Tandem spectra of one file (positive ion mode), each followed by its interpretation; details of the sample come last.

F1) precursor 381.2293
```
381.225[999] precursor
363.217[20] C21H31O5+ (H2O lost)
363.178[38]
307.151[84]
149.060[21] C9H9O2+
123.080[22]
123.042[21]
109.065[20] C7H9O+
107.086[21] C8H11+
105.034[21] C7H5O+
99.044[32] C5H7O2+
95.086[23] C7H11+
95.049[25] C6H7O+
71.049[21] C4H7O+
```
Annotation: Best ion formula, uncertain: C21H33O6+. This scan alone may not settle the call. (p = 0.60). RT = 2.4 min

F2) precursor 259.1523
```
259.152[214] precursor
241.143[618] C13H21O4+ (H2O lost)
225.149[621]
223.133[294] C13H19O3+ (2 H2O lost)
207.138[194]
203.128[246] C10H19O4+ (C3H4O lost)
183.102[251] C10H15O3+ (C3H8O2 lost)
181.122[659] C11H17O2+ (C2H6O3 lost)
163.112[329] C11H15O+ (C2H8O4 lost)
139.112[539] C9H15O+ (C4H8O4 lost)
129.055[449] C6H9O3+ (C7H14O2 lost)
121.101[761]
101.060[453] C5H9O2+ (C8H14O3 lost)
95.086[999] C7H11+ (C6H12O5 lost)
```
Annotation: Likely formula C13H22O5 ([M+H]+, ion C13H23O5+). (p = 0.80). RT = 2.5 min.
Chance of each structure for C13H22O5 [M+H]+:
  0.09 10-(oxiran-2-ylmethoxy)-10-oxodecanoic acid, O=C(O)CCCCCCCCC(=O)OCC1CO1
  0.03 O=C1CCCCCCCCC(=O)OCC(O)CO1 (in silico)
  0.88 other

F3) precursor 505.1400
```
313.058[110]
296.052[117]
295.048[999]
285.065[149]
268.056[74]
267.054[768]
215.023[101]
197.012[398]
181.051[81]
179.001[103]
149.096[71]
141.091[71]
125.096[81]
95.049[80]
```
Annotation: By mass alone: 149.096 C10H13O+, 141.091 C8H13O2+. No formula scored well. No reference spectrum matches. RT = 2.5 min

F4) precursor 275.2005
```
275.200[285] precursor
233.078[999]
149.096[538] C10H13O+ (C8H14O lost)
147.117[276] C11H15+ (C7H12O2 lost)
135.117[294] C10H15+ (C8H12O2 lost)
135.080[426] C9H11O+ (C9H16O lost)
133.101[307] C10H13+ (C8H14O2 lost)
125.096[261]
123.080[460]
119.086[272] C9H11+ (C9H16O2 lost)
109.101[282] C8H13+ (C10H14O2 lost)
107.086[277] C8H11+ (C10H16O2 lost)
99.044[577] C5H7O2+ (C13H20 lost)
93.070[281] C7H9+ (C11H18O2 lost)
```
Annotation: Composition C18H27O2+; not identified further. (p = 1.00). RT = 2.5 min

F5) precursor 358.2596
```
358.259[375] precursor
295.190[158] C17H27O4+ (C2H9NO lost)
277.179[120] C17H25O3+ (C2H11NO2 lost)
167.143[284] C11H19O+ (C8H17NO4 lost)
153.091[170] C9H13O2+
125.096[108]
123.117[174] C9H15+
123.080[107]
109.065[137] C7H9O+
107.085[109] C8H11+
102.091[999] C5H12NO+
99.044[147] C5H7O2+
95.086[141] C7H11+
81.070[130] C6H9+
```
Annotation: Best ion formula, uncertain: C19H36NO5+. (p = 0.56). RT = 2.5 min

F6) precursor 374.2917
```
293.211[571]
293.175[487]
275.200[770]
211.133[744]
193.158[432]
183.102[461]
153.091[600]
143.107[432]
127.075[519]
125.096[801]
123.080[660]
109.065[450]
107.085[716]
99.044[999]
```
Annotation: By mass alone: 143.107 C8H15O2+, 127.075 C7H11O2+, 109.065 C7H9O+, 107.085 C8H11+, 99.044 C5H7O2+. Ranked ion formulas (unconfirmed): C20H40NO5+, score 0.20. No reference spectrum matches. RT = 2.5 min

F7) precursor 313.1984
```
279.158[390] C16H23O4+ (CH6O lost)
277.180[383] C17H25O3+ (2 H2O lost)
167.143[999] C11H19O+ (C6H10O4 lost)
157.086[343] C8H13O3+ (C9H16O2 lost)
151.039[400] C8H7O3+ (C9H22O2 lost)
149.133[668] C11H17+ (C6H12O5 lost)
125.060[409] C7H9O2+ (C10H20O3 lost)
123.080[414]
121.101[386]
107.086[531] C8H11+
95.086[691] C7H11+
93.070[456] C7H9+
81.070[358] C6H9+
71.049[515] C4H7O+
```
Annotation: Likely formula C17H28O5 ([M+H]+, ion C17H29O5+). (p = 0.80). RT = 2.5 min

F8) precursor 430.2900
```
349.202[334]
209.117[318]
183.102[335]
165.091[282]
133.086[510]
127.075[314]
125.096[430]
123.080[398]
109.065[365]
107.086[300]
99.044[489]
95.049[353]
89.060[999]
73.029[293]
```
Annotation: By mass alone: 133.086 C6H13O3+, 127.075 C7H11O2+, 109.065 C7H9O+, 107.086 C8H11+, 99.044 C5H7O2+, 95.049 C6H7O+, 89.060 C4H9O2+, 73.029 C3H5O2+. Ranked ion formulas (unconfirmed): C21H40N3O6+, score 0.12. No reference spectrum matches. RT = 2.5 min

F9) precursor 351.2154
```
351.215[999] precursor
333.205[36] C18H30NaO4+ (H2O lost)
293.136[129] C14H22NaO5+ (C4H10 lost)
277.104[61]
251.125[23] C12H20NaO4+ (C6H12O lost)
236.098[69]
235.094[529] C11H16NaO4+ (C7H16O lost)
125.096[23]
109.065[38] C7H9O+
99.044[33] C5H7O2+
95.086[23] C7H11+
```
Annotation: Best ion formula, uncertain: C18H32NaO5+. (p = 0.81). RT = 2.5 min

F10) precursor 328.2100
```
241.086[469]
155.107[527] C9H15O2+ (C8H15NO3 lost)
127.112[571] C8H15O+
127.075[385] C7H11O2+
125.096[766]
123.080[684]
109.065[446] C7H9O+
107.086[764] C8H11+
99.044[824] C5H7O2+
95.086[600] C7H11+
85.065[411] C5H9O+
81.070[405] C6H9+
71.049[547] C4H7O+
59.050[999] C3H7O+
```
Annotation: Best ion formula, uncertain: C17H30NO5+. Another ion of the same compound would help confirm this. (p = 0.58). RT = 2.5 min

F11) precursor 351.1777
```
351.177[999] precursor
333.205[134]
251.125[111] C12H20NaO4+ (C5H8O2 lost)
235.094[290] C11H16NaO4+ (C6H12O2 lost)
183.102[82] C10H15O3+ (C7H13NaO3 lost)
127.075[80] C7H11O2+
125.096[96]
123.080[91]
109.065[150] C7H9O+
107.086[84] C8H11+
99.044[189] C5H7O2+
95.086[84] C7H11+
93.070[94] C7H9+
85.065[82] C5H9O+
```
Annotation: Likely formula C17H28O6 ([M+Na]+, ion C17H28NaO6+). This scan alone may not settle the call. (p = 0.83). RT = 2.5 min

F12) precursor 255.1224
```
209.154[51]
169.086[329] C9H13O3+ (C4H6O2 lost)
150.063[104]
149.060[999] C9H9O2+ (C4H10O3 lost)
141.091[96] C8H13O2+ (C5H6O3 lost)
123.080[40]
105.034[182] C7H5O+ (C6H14O4 lost)
71.049[51] C4H7O+ (C9H12O4 lost)
```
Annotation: Tentatively 2-[2-(2-hydroxyethoxy)ethoxy]ethyl benzoate, O=C(OCCOCCOCCO)c1ccccc1 (C13H18O5, [M+H]+). Class: Benzene and substituted derivatives. (p = 0.62). RT = 2.6 min.
Chance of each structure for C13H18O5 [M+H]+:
  0.62 2-[2-(2-hydroxyethoxy)ethoxy]ethyl benzoate, O=C(OCCOCCOCCO)c1ccccc1
  0.38 other

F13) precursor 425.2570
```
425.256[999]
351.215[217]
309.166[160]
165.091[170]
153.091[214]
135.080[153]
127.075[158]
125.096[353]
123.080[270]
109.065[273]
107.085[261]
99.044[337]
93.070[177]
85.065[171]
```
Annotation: By mass alone: 127.075 C7H11O2+, 109.065 C7H9O+, 107.085 C8H11+, 99.044 C5H7O2+, 93.070 C7H9+, 85.065 C5H9O+. Ranked ion formulas (unconfirmed): C20H41O7S+, score 0.27. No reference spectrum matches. RT = 2.6 min

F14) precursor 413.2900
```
189.127[272] C13H17O+
155.107[368] C9H15O2+
149.096[285] C10H13O+
127.112[419] C8H15O+
127.075[367] C7H11O2+
125.096[999]
123.080[372]
121.101[296]
109.065[418] C7H9O+
107.086[423] C8H11+
99.080[276] C6H11O+
99.044[498] C5H7O2+
95.086[307] C7H11+
85.065[333] C5H9O+
```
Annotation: Best ion formula, uncertain: C23H41O6+. (p = 0.64). RT = 2.6 min

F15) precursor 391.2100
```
391.210[999] precursor
153.091[85] C9H13O2+
149.023[479] C8H5O3+
137.060[713] C8H9O2+
125.096[157]
123.080[121]
109.065[128] C7H9O+
107.085[110] C8H11+
99.044[157] C5H7O2+
95.085[91] C7H11+
95.049[89] C6H7O+
81.070[90] C6H9+
71.086[84] C5H11+
59.050[125] C3H7O+
```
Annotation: Best ion formula, uncertain: C20H32NaO6+. (p = 0.56). RT = 2.6 min

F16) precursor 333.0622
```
333.062[999] precursor
279.195[82]
269.174[82]
183.102[75] C11H14NNa+•
150.063[53]
149.060[374] C9H9O2+ (C3H5N4NaO2S lost)
137.060[52] C8H9O2+ (C4H5N4NaO2S lost)
125.096[91]
123.080[47]
109.065[86] C7H9O+
107.086[58] C8H11+
105.034[62] C7H5O+
99.044[55] C5H7O2+
95.086[44] C7H11+
```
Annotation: Likely Sulfadimethoxine, COc1cc(NS(=O)(=O)c2ccc(N)cc2)nc(OC)n1 or a close isomer (C12H14N4O4S, [M+Na]+). Another ion of the same compound would help confirm this. (p = 0.71). RT = 2.6 min

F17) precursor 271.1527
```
271.154[238] precursor
237.148[999]
219.138[169]
151.112[326] C10H15O+ (C4H8O4 lost)
151.075[116] C9H11O2+ (C5H12O3 lost)
149.060[113] C9H9O2+ (C5H14O3 lost)
139.075[234] C8H11O2+ (C6H12O3 lost)
133.101[497] C10H13+ (C4H10O5 lost)
127.075[183] C7H11O2+ (C7H12O3 lost)
109.101[288] C8H13+ (C6H10O5 lost)
107.085[164] C8H11+ (C6H12O5 lost)
93.070[105] C7H9+ (C7H14O5 lost)
91.054[114] C7H7+ (C7H16O5 lost)
81.070[136] C6H9+ (C8H14O5 lost)
```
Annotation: Best ion formula, uncertain: C14H23O5+. This scan alone may not settle the call. (p = 0.68). RT = 2.6 min

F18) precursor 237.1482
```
237.148[999] precursor
219.138[420] C14H19O2+ (H2O lost)
168.102[277]
151.075[487] C9H11O2+ (C5H10O lost)
150.091[728]
149.096[227] C10H13O+ (C4H8O2 lost)
139.075[824] C8H11O2+ (C6H10O lost)
127.112[195] C8H15O+ (C6H6O2 lost)
123.080[219]
109.065[185] C7H9O+ (C7H12O2 lost)
99.080[311] C6H11O+ (C8H10O2 lost)
95.085[174] C7H11+ (C7H10O3 lost)
93.070[168] C7H9+ (C7H12O3 lost)
71.049[171] C4H7O+ (C10H14O2 lost)
```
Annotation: Likely formula C14H20O3 ([M+H]+, ion C14H21O3+). (p = 0.85). RT = 2.6 min

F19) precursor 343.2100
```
309.169[120] C17H25O5+ (CH6O lost)
291.195[225]
181.049[299] C9H9O4+ (C9H22O2 lost)
163.075[188] C10H11O2+ (C8H20O4 lost)
147.117[114] C11H15+ (C7H16O6 lost)
141.091[112] C8H13O2+
127.075[198] C7H11O2+
125.096[119]
123.080[112]
109.065[119] C7H9O+
105.034[120] C7H5O+
99.044[274] C5H7O2+
71.049[110] C4H7O+
59.050[999] C3H7O+
```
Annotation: Best ion formula, uncertain: C18H31O6+. (p = 0.78). RT = 2.6 min

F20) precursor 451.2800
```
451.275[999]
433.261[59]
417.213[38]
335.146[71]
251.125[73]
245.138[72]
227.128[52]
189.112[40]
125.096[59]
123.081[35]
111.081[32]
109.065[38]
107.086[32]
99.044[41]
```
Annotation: By mass alone: 111.081 C7H11O+, 109.065 C7H9O+, 107.086 C8H11+. No formula scored well. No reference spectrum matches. RT = 2.6 min

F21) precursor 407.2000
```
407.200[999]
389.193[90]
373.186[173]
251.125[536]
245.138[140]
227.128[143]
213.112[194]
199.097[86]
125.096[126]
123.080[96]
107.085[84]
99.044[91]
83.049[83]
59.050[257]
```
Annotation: By mass alone: 107.085 C8H11+, 99.044 C5H7O2+, 83.049 C5H7O+, 59.050 C3H7O+. No formula scored well. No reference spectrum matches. RT = 2.6 min

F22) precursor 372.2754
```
291.195[999] C18H27O3+ (C2H11NO2 lost)
273.185[924] C18H25O2+ (C2H13NO3 lost)
215.143[304]
147.117[541] C11H15+
143.107[275] C8H15O2+
137.096[309] C9H13O+
135.080[536] C9H11O+
127.075[297] C7H11O2+
125.096[475]
123.080[292]
109.065[286] C7H9O+
107.086[336] C8H11+
99.044[858] C5H7O2+
83.086[282] C6H11+
```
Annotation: Likely formula C20H34O5 ([M+NH4]+, ion C20H38NO5+). This scan alone may not settle the call. (p = 0.75). RT = 2.6 min

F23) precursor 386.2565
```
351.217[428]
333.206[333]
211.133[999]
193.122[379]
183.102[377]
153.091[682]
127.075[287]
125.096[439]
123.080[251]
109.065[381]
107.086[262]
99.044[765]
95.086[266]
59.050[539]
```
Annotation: By mass alone: 109.065 C7H9O+, 107.086 C8H11+, 99.044 C5H7O2+, 95.086 C7H11+, 59.050 C3H7O+. No formula scored well. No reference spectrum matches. RT = 2.6 min

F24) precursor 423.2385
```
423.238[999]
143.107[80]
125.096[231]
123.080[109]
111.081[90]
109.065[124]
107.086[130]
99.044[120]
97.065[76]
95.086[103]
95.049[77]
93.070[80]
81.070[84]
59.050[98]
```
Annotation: Ranked ion formulas (unconfirmed): C23H35O7+, score 0.75; C24H31N4O3+, score 0.09. If right, neutral C23H34O7, [M+H]+. Under C23H35O7+: assigned ions: 143.107 C8H15O2+, 111.081 C7H11O+, 109.065 C7H9O+, 107.086 C8H11+, 99.044 C5H7O2+, 97.065 C6H9O+, 95.086 C7H11+, 95.049 C6H7O+, 93.070 C7H9+, 81.070 C6H9+, 59.050 C3H7O+. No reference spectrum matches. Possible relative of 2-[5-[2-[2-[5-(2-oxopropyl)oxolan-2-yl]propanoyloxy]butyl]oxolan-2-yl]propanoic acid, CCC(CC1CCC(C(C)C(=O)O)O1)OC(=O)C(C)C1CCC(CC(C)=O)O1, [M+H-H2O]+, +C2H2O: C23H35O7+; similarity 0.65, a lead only. RT = 2.6 min

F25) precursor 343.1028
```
309.169[89]
182.053[109]
181.050[999] C9H9O4+ (C6H10O5 lost)
163.075[124] C10H11O2+ (C5H8O7 lost)
155.070[74] C8H11O3+ (C7H8O6 lost)
140.047[75]
127.075[79] C7H11O2+
125.096[94]
123.080[71]
107.086[78] C8H11+
105.034[79] C7H5O+
99.044[162] C5H7O2+
71.049[98] C4H7O+
59.050[451] C3H7O+
```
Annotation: Best ion formula, uncertain: C15H19O9+. (p = 0.58). RT = 2.7 min

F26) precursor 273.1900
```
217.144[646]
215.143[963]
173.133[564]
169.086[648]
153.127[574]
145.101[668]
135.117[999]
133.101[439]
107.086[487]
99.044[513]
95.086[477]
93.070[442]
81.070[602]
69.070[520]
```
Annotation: By mass alone: 153.127 C10H17O+, 99.044 C5H7O2+, 95.086 C7H11+, 81.070 C6H9+, 69.070 C5H9+. No formula scored well. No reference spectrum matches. RT = 2.7 min

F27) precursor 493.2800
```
493.280[999] precursor
441.209[126]
271.117[155] C13H19O6+
245.138[259] C12H21O5+
227.128[390] C12H19O4+
189.113[145] C9H17O4+
153.091[108] C9H13O2+
151.075[137] C9H11O2+
125.096[283]
123.080[172]
109.065[136] C7H9O+
107.086[139] C8H11+
99.044[127] C5H7O2+
95.049[124] C6H7O+
```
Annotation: Best ion formula, uncertain: C27H41O8+. (p = 0.56). RT = 2.7 min

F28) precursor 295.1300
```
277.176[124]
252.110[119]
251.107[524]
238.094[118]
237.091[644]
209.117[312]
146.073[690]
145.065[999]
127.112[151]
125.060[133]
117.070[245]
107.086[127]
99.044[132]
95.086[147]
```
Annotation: By mass alone: 127.112 C8H15O+, 117.070 C9H9+, 107.086 C8H11+, 99.044 C5H7O2+, 95.086 C7H11+. Ranked ion formulas (unconfirmed): C17H20NaO3+, score 0.14. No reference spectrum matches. RT = 2.7 min

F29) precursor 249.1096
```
249.110[999] precursor
231.139[14]
231.102[12]
161.095[23]
145.101[11] C11H13+ (CH5NaO4 lost)
135.080[9] C9H11O+ (C3H7NaO3 lost)
121.101[13]
109.065[15] C7H9O+ (C5H9NaO3 lost)
107.085[11] C8H11+ (C4H7NaO4 lost)
99.044[13] C5H7O2+ (C7H11NaO2 lost)
95.086[10] C7H11+ (C5H7NaO4 lost)
95.049[9] C6H7O+ (C6H11NaO3 lost)
87.044[14] C4H7O2+ (C8H11NaO2 lost)
81.070[12] C6H9+ (C6H9NaO4 lost)
```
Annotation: Likely formula C12H18O4 ([M+Na]+, ion C12H18NaO4+). (p = 0.93). RT = 2.7 min

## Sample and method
Organism or sample type: Homo sapiens
Mass spectrometer: Q Exactive
Study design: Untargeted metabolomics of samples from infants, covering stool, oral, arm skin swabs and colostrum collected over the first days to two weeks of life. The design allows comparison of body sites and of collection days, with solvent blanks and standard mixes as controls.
Material: arm skin swab
Method: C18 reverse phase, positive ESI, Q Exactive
Extract: ethanol-water (9:1)
Time: day 3
Accession: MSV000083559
